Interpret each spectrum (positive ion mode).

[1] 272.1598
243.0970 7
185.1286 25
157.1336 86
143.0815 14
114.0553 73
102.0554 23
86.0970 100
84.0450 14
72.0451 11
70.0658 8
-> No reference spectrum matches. Formula candidates: C12H22N3O4+ (score 0.11, explains 82%). By mass alone: 157.1336 C8H17N2O+, 143.0815 C6H11N2O2+, 114.0553 C5H8NO2+, 102.0554 C4H8NO2+, 86.0970 C5H12N+, 84.0450 C4H6NO+. Eluted at 3.2 min.

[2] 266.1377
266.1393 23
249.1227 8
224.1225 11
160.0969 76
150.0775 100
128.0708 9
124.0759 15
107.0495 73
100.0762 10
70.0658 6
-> Tentative composition C14H20NO4+. The call may need more than this one scan. Eluted at 3.2 min.
Annotated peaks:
266.1393 C14H20NO4+ precursor
160.0969 C7H14NO3+ (C7H6O lost)
128.0708 C6H10NO2+ (C8H10O2 lost)
124.0759 C7H10NO+ (C7H10O3 lost)
107.0495 C7H7O+ (C7H13NO3 lost)
100.0762 C5H10NO+ (C9H10O3 lost)
70.0658 C4H8N+ (C10H12O4 lost)

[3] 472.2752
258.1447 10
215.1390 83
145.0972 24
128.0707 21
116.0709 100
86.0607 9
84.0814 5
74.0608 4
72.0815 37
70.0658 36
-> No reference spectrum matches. No confident formula. By mass alone: 145.0972 C6H13N2O2+, 128.0707 C6H10NO2+, 116.0709 C5H10NO2+. Eluted at 3.3 min.

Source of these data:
Sample origin: Streptomyces clavuligerus
Strain: ATCC 27064
Data set: Streptomyces clavuligerus Lab
Repository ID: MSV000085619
